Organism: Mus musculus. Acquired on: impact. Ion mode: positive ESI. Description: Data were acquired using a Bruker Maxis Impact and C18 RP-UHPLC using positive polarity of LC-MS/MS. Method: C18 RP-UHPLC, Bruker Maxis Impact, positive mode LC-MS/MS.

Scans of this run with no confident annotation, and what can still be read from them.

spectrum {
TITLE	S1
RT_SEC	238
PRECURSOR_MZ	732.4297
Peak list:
1. 415.255;100% C19H35N4O6+
2. 285.075;53% C16H13O5+
3. 273.077;28%
4. 185.093;27%
5. 120.081;27%
6. 562.322;25%
7. 280.165;24% C14H22N3O3+
8. 416.258;23%
9. 298.174;22%
10. 379.118;20%
11. 171.113;17% C8H15N2O2+
12. 318.183;16%
13. 332.160;14% C17H22N3O4+
14. 201.124;13% C9H17N2O3+
15. 231.169;12%
16. 314.150;12% C17H20N3O3+
17. 167.082;12% C8H11N2O2+
18. 86.097;12% C5H12N+
19. 143.116;10%
20. 173.128;8% C8H17N2O2+
21. 417.253;8% C27H33N2O2+
22. 563.328;8%
23. 597.345;8%
24. 427.234;7%
25. 157.098;7% C7H13N2O2+
26. 165.017;7%
27. 615.350;7%
28. 397.246;7%
}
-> Likely formula C36H57N7O9 ([M+H]+, ion C36H58N7O9+). Confidence 0.89.

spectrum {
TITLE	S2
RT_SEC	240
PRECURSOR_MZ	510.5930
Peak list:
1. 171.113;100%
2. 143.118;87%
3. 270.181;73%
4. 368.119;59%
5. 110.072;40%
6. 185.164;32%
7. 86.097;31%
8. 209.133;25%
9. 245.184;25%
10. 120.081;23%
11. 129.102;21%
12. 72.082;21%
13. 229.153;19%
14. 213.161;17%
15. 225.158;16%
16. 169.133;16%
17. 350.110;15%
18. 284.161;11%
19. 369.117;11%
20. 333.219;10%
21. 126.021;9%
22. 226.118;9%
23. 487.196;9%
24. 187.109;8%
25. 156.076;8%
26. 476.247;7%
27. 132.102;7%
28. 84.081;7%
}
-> Fragments with one fitting formula: 171.113 C8H15N2O2+, 169.133 C9H17N2O+, 156.076 C6H10N3O2+, 143.118 C7H15N2O+, 132.102 C6H14NO2+, 86.097 C5H12N+, 84.081 C5H10N+. Formula: undetermined. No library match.

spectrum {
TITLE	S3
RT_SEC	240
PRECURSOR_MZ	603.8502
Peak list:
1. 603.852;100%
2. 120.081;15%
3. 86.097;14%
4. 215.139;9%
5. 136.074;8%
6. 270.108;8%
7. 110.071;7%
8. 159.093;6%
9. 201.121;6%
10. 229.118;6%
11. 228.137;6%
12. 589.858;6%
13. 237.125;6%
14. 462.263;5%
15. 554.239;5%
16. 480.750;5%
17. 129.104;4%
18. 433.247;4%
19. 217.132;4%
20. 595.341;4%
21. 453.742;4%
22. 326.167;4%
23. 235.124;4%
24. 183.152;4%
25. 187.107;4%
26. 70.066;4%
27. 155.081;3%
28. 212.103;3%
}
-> Fragments with one fitting formula: 110.071 C5H8N3+, 86.097 C5H12N+. Formula: undetermined. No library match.

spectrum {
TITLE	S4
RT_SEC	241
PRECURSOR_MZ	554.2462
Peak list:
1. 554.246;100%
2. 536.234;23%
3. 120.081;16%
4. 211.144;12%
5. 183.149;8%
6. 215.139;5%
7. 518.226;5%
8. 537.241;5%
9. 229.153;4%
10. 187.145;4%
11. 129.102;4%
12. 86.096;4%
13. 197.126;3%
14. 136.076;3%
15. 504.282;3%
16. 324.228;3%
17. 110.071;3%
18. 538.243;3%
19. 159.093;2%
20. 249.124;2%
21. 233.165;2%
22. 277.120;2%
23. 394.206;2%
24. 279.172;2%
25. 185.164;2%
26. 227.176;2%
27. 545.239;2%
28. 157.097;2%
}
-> Precursor loses H2O to 536.234, 2 H2O to 518.226. Fragments with one fitting formula: 110.071 C5H8N3+, 86.096 C5H12N+. Formula: undetermined. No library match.

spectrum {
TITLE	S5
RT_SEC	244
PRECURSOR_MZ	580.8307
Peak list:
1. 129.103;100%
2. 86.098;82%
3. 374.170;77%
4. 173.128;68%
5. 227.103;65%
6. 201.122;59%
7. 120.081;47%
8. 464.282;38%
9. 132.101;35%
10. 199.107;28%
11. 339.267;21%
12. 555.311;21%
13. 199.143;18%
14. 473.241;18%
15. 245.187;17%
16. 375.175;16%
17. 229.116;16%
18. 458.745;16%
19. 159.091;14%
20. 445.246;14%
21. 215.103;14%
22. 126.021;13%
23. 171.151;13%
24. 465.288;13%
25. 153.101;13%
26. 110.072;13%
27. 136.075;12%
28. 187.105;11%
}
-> Fragments with one fitting formula: 173.128 C8H17N2O2+, 159.091 C10H11N2+. Formula: undetermined. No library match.

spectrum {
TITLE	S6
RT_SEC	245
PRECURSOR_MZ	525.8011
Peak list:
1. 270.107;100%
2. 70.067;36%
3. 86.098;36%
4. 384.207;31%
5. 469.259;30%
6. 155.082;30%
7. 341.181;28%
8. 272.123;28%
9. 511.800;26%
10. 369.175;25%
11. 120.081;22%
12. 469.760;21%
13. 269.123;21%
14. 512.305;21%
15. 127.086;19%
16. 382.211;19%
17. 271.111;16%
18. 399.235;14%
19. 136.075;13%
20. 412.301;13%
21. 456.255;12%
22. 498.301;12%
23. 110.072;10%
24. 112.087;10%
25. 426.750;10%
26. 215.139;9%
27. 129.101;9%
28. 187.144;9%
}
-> Fragments with one fitting formula: 155.082 C7H11N2O2+, 112.087 C5H10N3+. Formula: undetermined. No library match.

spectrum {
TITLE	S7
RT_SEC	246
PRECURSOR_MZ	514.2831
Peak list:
1. 335.237;100% C24H31O+
2. 353.247;46% C24H33O2+
3. 460.251;39% C26H38NO4S+
4. 478.262;34% C26H40NO5S+
5. 317.226;31% C24H29+
6. 336.240;28%
7. 126.023;27% C2H8NO3S+
8. 227.143;25% C16H19O+
9. 253.159;17% C18H21O+
10. 496.271;13% C26H42NO6S+
11. 479.266;13%
12. 208.064;13% C7H14NO4S+
13. 354.250;12%
14. 199.148;11% C15H19+
15. 461.254;11%
16. 235.148;9% C18H19+
17. 209.133;8% C16H17+
18. 225.163;8% C17H21+
19. 371.258;7% C24H35O3+
20. 318.230;7%
21. 352.156;6% C18H26NO4S+
22. 211.148;6% C16H19+
23. 185.133;6% C14H17+
24. 378.173;6%
25. 307.242;6% C23H31+
26. 228.147;5%
27. 241.159;5% C17H21O+
28. 223.148;5% C17H19+
}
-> Likely 7-oxo-taurodeoxycholate, CC(CCC(=O)NCCS(=O)(=O)O)C1CCC2C3C(=O)CC4CC(O)CCC4(C)C3CC(O)C12C (C26H43NO7S, [M+H]+). Class: Steroids and steroid derivatives. Confidence 0.70.
Ranked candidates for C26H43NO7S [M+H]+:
7-oxo-taurodeoxycholate, CC(CCC(=O)NCCS(=O)(=O)O)C1CCC2C3C(=O)CC4CC(O)CCC4(C)C3CC(O)C12C 70%
something else 30%

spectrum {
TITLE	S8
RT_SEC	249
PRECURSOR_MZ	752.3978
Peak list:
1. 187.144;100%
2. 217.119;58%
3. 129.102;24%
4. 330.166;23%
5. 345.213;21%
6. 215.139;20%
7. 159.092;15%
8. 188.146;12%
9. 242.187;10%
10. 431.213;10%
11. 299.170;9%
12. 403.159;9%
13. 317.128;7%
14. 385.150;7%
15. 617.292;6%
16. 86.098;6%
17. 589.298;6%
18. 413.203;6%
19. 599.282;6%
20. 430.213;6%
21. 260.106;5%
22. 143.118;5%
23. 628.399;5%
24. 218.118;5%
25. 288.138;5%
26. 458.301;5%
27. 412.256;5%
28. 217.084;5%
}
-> Fragments with one fitting formula: 159.092 C10H11N2+, 143.118 C7H15N2O+. Formula: undetermined. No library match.

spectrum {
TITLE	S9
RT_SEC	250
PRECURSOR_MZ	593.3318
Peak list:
1. 343.166;100% C19H23N2O4+
2. 344.172;57% C19H24N2O4+•
3. 591.319;19%
4. 593.333;16% precursor
5. 345.175;12%
6. 468.248;11% C26H34N3O5+
7. 469.256;7%
8. 467.239;7%
9. 466.231;6% C26H32N3O5+
}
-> Likely formula C33H44N4O6 ([M+H]+, ion C33H45N4O6+). Class: Tetrapyrroles and derivatives. Confidence 0.87.
Ranked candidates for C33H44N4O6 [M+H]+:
CCC1=C(C)C(=O)NC1CC1=NC(=Cc2[nH]c(CC3NC(=O)C(CC)C3C)c(C)c2CCC(=O)O)C(CCC(=O)O)=C1C (in silico) 12%
CCC=C(C)C(Cc1[nH]c(C=C2N=C(CC3NC(=O)C(C)=C3CC)C(C)=C2CCC(=O)O)c(CCC(=O)O)c1C)NC=O 4%
something else 84%

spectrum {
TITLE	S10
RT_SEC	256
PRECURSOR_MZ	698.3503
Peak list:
1. 233.164;100% C14H21N2O+
2. 120.081;93%
3. 261.159;42%
4. 227.175;39% C12H23N2O2+
5. 243.134;24%
6. 199.180;22% C11H23N2O+
7. 554.258;19% C23H36N7O9+
8. 425.213;18% C18H29N6O6+
9. 318.181;17% C17H24N3O3+
10. 86.098;16%
11. 340.259;16% C18H34N3O3+
12. 234.168;16%
13. 419.231;16%
14. 136.075;14%
15. 469.302;14% C23H41N4O6+
16. 401.217;12%
17. 342.202;12% C16H28N3O5+
18. 288.133;12% C15H18N3O3+
19. 221.129;10% C12H17N2O2+
20. 121.083;10%
21. 356.215;9%
22. 306.143;9%
23. 215.142;8% C15H19O+
24. 568.370;8%
25. 455.282;8%
26. 265.117;7% C13H17N2O4+
27. 231.171;7%
28. 262.156;7% C14H20N3O2+
}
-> Best ion formula, uncertain: C34H48N7O9+. Confidence 0.55.

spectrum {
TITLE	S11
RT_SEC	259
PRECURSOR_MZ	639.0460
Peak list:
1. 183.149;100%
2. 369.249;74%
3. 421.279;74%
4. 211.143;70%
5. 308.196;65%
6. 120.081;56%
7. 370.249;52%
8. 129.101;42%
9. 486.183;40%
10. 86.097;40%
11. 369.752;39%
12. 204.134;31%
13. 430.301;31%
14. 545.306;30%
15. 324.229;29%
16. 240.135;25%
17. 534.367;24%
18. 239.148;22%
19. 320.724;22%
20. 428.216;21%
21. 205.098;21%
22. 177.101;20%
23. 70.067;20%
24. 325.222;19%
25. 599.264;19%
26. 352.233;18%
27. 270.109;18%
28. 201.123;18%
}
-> Formula: undetermined. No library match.

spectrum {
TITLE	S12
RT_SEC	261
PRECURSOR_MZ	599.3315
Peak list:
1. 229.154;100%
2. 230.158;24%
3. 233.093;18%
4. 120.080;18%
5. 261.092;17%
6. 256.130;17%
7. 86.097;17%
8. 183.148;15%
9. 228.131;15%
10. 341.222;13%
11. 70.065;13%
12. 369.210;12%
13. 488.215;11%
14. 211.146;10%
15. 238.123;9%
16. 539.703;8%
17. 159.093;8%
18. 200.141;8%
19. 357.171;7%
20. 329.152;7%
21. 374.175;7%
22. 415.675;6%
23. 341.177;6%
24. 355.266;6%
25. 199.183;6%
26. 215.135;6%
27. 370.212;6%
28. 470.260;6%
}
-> Fragments with one fitting formula: 86.097 C5H12N+, 70.065 C4H8N+. Formula: undetermined. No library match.

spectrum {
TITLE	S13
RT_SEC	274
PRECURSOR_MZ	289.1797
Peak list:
1. 191.106;100% C12H15O2+
2. 151.075;99% C9H11O2+
3. 177.090;34%
4. 176.082;29% C11H12O2+•
5. 203.107;19% C13H15O2+
6. 189.089;18%
7. 135.081;14% C9H11O+
8. 163.111;12% C11H15O+
9. 205.123;12% C13H17O2+
10. 192.111;11%
11. 190.100;11%
12. 215.105;11%
13. 175.074;10%
14. 145.102;10% C11H13+
15. 188.083;9%
16. 152.077;9%
17. 173.094;9%
18. 271.171;9%
19. 123.080;8% C8H11O+
20. 256.145;8%
21. 202.097;8%
22. 111.044;6% C6H7O2+
23. 161.061;5%
24. 149.100;5%
25. 163.070;5%
26. 187.111;5% C13H15O+
27. 178.094;5%
28. 121.098;4%
}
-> Likely formula C18H24O3 ([M+H]+, ion C18H25O3+). Confidence 0.87.

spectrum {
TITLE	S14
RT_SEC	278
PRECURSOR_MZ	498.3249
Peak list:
1. 337.252;100% C24H33O+
2. 380.295;91% C26H38NO+
3. 319.242;51% C24H31+
4. 444.292;50% C27H42NO2S+
5. 442.295;31%
6. 108.049;30% C3H10NOS+
7. 338.256;29%
8. 381.296;26%
9. 398.307;23% C23H44NO2S+
10. 167.071;19% C9H11O3+
11. 199.148;17% C15H19+
12. 445.296;16%
13. 295.243;15%
14. 209.131;14%
15. 229.158;13% C16H21O+
16. 295.205;12%
17. 320.246;11%
18. 213.166;11% C13H25S+
19. 227.141;11%
20. 443.301;10%
21. 462.305;10% C27H44NO3S+
22. 416.316;10% C26H42NO3+
23. 106.051;9%
24. 227.180;9% C17H23+
25. 293.223;9%
26. 120.082;9%
27. 159.118;9% C12H15+
28. 188.092;9% C8H14NO4+
}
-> Likely CC(CCC(=O)NCCS(C)=O)C1CCC2C3C(O)CC4CC(O)CCC4(C)C3CC(O)C12C (C27H47NO5S, [M+H]+). Class: Steroids and steroid derivatives. Confidence 0.74.
Ranked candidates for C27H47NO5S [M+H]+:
CC(CCC(=O)NCCS(C)=O)C1CCC2C3C(O)CC4CC(O)CCC4(C)C3CC(O)C12C 74%
something else 26%

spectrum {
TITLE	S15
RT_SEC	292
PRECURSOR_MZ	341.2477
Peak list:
1. 341.248;100% precursor
2. 171.117;76% C13H15+
3. 173.132;48% C13H17+
4. 281.226;44% C21H29+
5. 185.132;38% C14H17+
6. 159.117;37% C12H15+
7. 199.148;36% C15H19+
8. 213.163;35%
9. 145.100;28% C11H13+
10. 157.102;28% C12H13+
11. 239.179;27% C18H23+
12. 105.070;26% C8H9+
13. 231.138;26% C15H19O2+
14. 147.117;26%
15. 187.147;26%
16. 133.102;25% C10H13+
17. 107.086;24% C8H11+
18. 119.084;20%
19. 197.134;19%
20. 254.201;18%
21. 121.101;17% C9H13+
22. 131.087;17%
23. 161.134;17%
24. 259.170;16% C17H23O2+
25. 135.117;15% C10H15+
26. 227.178;15% C17H23+
27. 323.236;15% C23H31O+
28. 247.167;14%
}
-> Likely formula C23H36O4 ([M+H-2H2O]+, ion C23H33O2+). Class: Steroids and steroid derivatives. Confidence 0.84.
Ranked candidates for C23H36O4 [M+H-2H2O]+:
CC(CC(=O)O)C1CCC2C3C=CC4CC(O)CCC4(C)C3CC(O)C12C 8%
CC(CC(=O)O)C1C=CC2C3C(O)CC4CC(O)CCC4(C)C3CCC12C (in silico) 3%
something else 89%

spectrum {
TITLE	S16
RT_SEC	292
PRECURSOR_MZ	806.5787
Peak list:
1. 341.248;100% C23H33O2+
2. 359.258;59% C23H35O3+
3. 342.251;33%
4. 417.261;19%
5. 360.263;15%
6. 412.305;12% C23H42NO5+
7. 377.270;12% C23H37O4+
8. 355.261;6%
9. 323.238;6%
10. 373.276;5%
11. 343.254;5%
12. 413.311;3%
13. 361.264;3%
}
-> Tentatively Norcholic acid, CC(CC(=O)O)C1CCC2C3C(O)CC4CC(O)CCC4(C)C3CC(O)C12C or a related isomer (C23H38O5, [2M+NH4]+). This ion alone may not settle the call. Confidence 0.68.

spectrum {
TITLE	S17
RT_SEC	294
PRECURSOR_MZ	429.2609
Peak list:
1. 429.262;100% precursor
2. 427.215;26%
3. 353.247;23% C24H33O2+
4. 335.238;14% C24H31O+
5. 354.249;8%
6. 371.259;7% C24H35O3+
7. 409.209;5%
8. 157.101;4% C12H13+
9. 317.225;4%
10. 211.148;4% C16H19+
11. 336.237;3%
12. 355.256;3%
13. 227.143;3% C16H19O+
14. 171.117;3% C13H15+
15. 245.154;3% C16H21O2+
16. 271.167;3% C16H24NaO2+
17. 372.262;3%
18. 259.169;3% C17H23O2+
19. 410.211;3%
20. 197.135;2%
21. 147.117;2%
22. 143.085;2% C11H11+
23. 337.247;2%
24. 415.221;2%
25. 175.108;2% C10H16NaO+
26. 251.097;2%
27. 307.244;2%
28. 253.189;2%
}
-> Composition C24H38NaO5+; not identified further. Confidence 1.00.

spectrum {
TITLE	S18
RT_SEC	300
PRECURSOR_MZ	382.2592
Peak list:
1. 232.118;100% C10H18NO5+
2. 382.260;35% precursor
3. 85.030;17%
4. 144.101;10%
5. 233.121;10%
6. 173.046;9%
7. 161.131;9%
8. 135.118;7%
9. 119.084;4%
10. 86.095;4%
11. 93.071;3%
12. 109.102;3%
}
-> Tentatively the lipid CAR 14:3;O (C21H35NO5, [M+H]+). A better scan would help confirm this. Confidence 0.54.

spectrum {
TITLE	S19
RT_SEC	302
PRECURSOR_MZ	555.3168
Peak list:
1. 343.262;100% C23H35O2+
2. 344.264;28%
3. 325.253;18% C23H33O+
4. 283.244;8%
5. 147.118;6%
6. 307.240;5%
7. 345.265;5%
8. 326.255;5%
9. 233.158;5%
10. 181.123;4% C11H17O2+
11. 215.183;4%
12. 163.141;3%
13. 161.132;3%
14. 207.138;3%
15. 149.141;3%
}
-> Likely CC(CC(=O)O)C1CCC2C3C(O)CC4CC(OC5OC(C(=O)O)C(O)C(O)C5O)CCC4(C)C3CCC12C or a close isomer (C29H46O10, [M+H]+). Class: Steroids and steroid derivatives. This ion alone may not settle the call. Confidence 0.70.
